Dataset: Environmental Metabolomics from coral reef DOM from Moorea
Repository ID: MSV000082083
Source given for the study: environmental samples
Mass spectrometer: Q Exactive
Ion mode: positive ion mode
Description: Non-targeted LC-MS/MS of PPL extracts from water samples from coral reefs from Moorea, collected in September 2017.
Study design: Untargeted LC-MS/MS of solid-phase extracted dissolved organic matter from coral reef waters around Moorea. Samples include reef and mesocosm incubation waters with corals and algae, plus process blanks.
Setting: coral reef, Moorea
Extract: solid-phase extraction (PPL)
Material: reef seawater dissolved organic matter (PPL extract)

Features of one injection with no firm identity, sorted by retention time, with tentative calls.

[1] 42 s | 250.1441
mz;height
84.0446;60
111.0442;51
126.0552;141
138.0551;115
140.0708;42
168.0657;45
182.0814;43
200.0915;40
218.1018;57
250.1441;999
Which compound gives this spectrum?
Small ions: 168.0657 C8H10NO3+, 140.0708 C7H10NO2+, 138.0551 C7H8NO2+, 126.0552 C6H8NO2+, 111.0442 C6H7O2+, 84.0446 C4H6NO+. Commonly read as 84.0446 (glutamate or glutamine fragment), though other structures fit.

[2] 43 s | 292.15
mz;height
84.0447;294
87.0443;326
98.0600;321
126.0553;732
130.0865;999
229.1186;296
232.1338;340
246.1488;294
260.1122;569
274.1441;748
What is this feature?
Small ions: 130.0865 C6H12NO2+, 126.0553 C6H8NO2+, 98.0600 C5H8NO+, 87.0443 C4H7O2+, 84.0447 C4H6NO+. Commonly read as 84.0447 (glutamate or glutamine fragment), though other structures fit.

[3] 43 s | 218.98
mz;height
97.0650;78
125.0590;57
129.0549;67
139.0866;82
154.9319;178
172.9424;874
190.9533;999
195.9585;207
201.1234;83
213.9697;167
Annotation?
Likely inorganic or metal-containing ion.

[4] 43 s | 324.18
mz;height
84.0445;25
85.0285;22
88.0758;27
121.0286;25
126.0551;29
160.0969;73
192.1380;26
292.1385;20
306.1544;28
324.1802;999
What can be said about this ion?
Small ions: 160.0969 C7H14NO3+, 126.0551 C6H8NO2+, 88.0758 C4H10NO+, 85.0285 C4H5O2+, 84.0445 C4H6NO+. Commonly read as 84.0445 (glutamate or glutamine fragment), though other structures fit.

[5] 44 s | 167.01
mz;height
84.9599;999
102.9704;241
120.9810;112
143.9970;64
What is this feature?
Likely calcium adduct ion: CaC3H8N2O2Na+.

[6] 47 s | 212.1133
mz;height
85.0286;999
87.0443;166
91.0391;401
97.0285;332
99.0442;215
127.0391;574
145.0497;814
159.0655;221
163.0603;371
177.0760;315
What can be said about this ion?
Small ions: 91.0391 C3H7O3+.

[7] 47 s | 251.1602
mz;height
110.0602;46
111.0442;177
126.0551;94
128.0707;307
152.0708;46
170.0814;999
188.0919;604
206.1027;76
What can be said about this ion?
Not annotated.

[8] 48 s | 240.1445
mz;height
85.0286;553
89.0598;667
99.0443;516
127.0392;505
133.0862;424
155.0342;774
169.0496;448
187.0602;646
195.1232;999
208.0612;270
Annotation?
Small ions: 133.0862 C6H13O3+, 89.0598 C4H9O2+. Commonly read as 133.0862 (polyethylene glycol unit), 89.0598 (polyethylene glycol unit), though other structures fit.

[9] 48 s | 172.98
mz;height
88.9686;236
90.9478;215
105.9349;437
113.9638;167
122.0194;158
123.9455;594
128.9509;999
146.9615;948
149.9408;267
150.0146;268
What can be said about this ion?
Likely inorganic or metal-containing ion.

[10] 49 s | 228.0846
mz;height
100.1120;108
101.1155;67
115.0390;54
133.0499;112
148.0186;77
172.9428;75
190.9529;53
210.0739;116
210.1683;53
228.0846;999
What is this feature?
Small ions: 133.0499 C5H9O4+, 115.0390 C5H7O3+, 100.1120 C6H14N+.

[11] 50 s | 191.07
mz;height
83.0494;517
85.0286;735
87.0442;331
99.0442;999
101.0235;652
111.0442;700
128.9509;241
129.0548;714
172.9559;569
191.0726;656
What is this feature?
Small ions: 129.0548 C6H9O3+, 111.0442 C6H7O2+, 101.0235 C4H5O3+, 99.0442 C5H7O2+, 87.0442 C4H7O2+, 85.0286 C4H5O2+, 83.0494 C5H7O+.

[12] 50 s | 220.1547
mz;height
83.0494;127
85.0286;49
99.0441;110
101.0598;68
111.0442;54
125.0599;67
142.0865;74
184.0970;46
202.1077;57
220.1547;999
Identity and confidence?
Small ions: 101.0598 C5H9O2+.

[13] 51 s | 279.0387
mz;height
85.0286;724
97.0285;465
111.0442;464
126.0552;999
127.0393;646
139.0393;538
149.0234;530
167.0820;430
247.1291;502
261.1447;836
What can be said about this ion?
Likely calcium adduct ion: CaC8H15O8+. A better scan would help confirm this.

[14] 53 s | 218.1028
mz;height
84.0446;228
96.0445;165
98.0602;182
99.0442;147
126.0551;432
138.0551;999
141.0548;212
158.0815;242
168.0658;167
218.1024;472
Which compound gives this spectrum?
Small ions: 158.0815 C7H12NO3+, 141.0548 C7H9O3+, 126.0551 C6H8NO2+, 99.0442 C5H7O2+, 98.0602 C5H8NO+, 96.0445 C5H6NO+, 84.0446 C4H6NO+. Commonly read as 84.0446 (glutamate or glutamine fragment), though other structures fit.

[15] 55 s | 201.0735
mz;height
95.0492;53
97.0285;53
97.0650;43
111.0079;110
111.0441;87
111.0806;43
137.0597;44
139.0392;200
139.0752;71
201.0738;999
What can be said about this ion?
Unknown.

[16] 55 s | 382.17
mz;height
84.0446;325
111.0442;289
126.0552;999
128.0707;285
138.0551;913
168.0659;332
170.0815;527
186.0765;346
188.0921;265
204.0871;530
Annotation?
Small ions: 170.0815 C8H12NO3+, 168.0659 C8H10NO3+, 138.0551 C7H8NO2+, 128.0707 C6H10NO2+, 126.0552 C6H8NO2+, 111.0442 C6H7O2+, 84.0446 C4H6NO+. Commonly read as 84.0446 (glutamate or glutamine fragment), though other structures fit.

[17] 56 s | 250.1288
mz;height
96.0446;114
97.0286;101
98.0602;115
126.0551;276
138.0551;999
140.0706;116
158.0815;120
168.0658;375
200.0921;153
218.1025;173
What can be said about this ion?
Small ions: 158.0815 C7H12NO3+, 98.0602 C5H8NO+.

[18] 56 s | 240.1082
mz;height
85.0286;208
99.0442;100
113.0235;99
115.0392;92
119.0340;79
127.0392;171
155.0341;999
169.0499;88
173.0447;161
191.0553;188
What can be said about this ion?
Small ions: 119.0340 C4H7O4+.

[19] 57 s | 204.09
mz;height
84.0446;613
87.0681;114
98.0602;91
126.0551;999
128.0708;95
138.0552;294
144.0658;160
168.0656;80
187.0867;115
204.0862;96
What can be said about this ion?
Small ions: 138.0552 C7H8NO2+, 98.0602 C5H8NO+, 84.0446 C4H6NO+. Commonly read as 84.0446 (glutamate or glutamine fragment), though other structures fit.

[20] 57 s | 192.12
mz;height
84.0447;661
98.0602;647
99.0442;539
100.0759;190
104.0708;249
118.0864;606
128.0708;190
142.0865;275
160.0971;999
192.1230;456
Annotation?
Small ions: 118.0864 C5H12NO2+.

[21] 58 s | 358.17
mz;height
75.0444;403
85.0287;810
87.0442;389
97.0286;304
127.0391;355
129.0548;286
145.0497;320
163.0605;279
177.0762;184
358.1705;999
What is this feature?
Small ions: 163.0605 C6H11O5+, 145.0497 C6H9O4+, 129.0548 C6H9O3+, 127.0391 C6H7O3+, 97.0286 C5H5O2+, 87.0442 C4H7O2+, 85.0287 C4H5O2+, 75.0444 C3H7O2+. Commonly read as 163.0605 (hexose oxonium), though other structures fit.

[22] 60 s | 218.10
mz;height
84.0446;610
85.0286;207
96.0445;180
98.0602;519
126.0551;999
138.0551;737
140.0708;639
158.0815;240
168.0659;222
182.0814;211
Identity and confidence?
No confident match or formula.

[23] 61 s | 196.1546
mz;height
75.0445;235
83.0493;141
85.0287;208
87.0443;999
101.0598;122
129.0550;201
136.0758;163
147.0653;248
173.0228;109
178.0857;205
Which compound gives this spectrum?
Unknown.

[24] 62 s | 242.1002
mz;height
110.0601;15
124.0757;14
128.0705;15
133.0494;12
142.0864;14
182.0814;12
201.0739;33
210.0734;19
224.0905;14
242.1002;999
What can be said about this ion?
Small ions: 142.0864 C7H12NO2+, 128.0705 C6H10NO2+.

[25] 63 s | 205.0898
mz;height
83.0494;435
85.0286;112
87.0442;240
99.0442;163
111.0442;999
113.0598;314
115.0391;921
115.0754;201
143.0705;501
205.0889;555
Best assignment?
Small ions: 143.0705 C7H11O3+, 115.0754 C6H11O2+, 115.0391 C5H7O3+, 113.0598 C6H9O2+, 99.0442 C5H7O2+, 87.0442 C4H7O2+, 85.0286 C4H5O2+, 83.0494 C5H7O+.

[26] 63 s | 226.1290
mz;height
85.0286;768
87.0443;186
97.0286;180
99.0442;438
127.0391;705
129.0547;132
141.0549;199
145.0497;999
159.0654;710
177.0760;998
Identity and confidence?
No annotation.

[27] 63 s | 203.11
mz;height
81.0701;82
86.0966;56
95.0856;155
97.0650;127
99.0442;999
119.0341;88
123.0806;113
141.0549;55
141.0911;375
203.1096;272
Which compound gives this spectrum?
Small ions: 141.0911 C8H13O2+, 99.0442 C5H7O2+, 97.0650 C6H9O+, 95.0856 C7H11+, 81.0701 C6H9+.

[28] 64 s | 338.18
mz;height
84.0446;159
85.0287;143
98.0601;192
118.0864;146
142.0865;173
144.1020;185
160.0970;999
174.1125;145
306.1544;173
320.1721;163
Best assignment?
Small ions: 174.1125 C8H16NO3+, 160.0970 C7H14NO3+, 144.1020 C7H14NO2+, 142.0865 C7H12NO2+, 118.0864 C5H12NO2+, 98.0601 C5H8NO+, 85.0287 C4H5O2+, 84.0446 C4H6NO+. Commonly read as 84.0446 (glutamate or glutamine fragment), though other structures fit.

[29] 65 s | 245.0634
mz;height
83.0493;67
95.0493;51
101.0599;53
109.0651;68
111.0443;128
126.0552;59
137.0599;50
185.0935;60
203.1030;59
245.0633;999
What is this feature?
Small ions: 126.0552 C6H8NO2+, 101.0599 C5H9O2+, 95.0493 C6H7O+, 83.0493 C5H7O+.

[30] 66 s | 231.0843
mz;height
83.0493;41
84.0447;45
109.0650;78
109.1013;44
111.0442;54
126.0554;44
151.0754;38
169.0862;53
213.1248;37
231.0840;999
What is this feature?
Small ions: 126.0554 C6H8NO2+, 84.0447 C4H6NO+. Commonly read as 84.0447 (glutamate or glutamine fragment), though other structures fit.
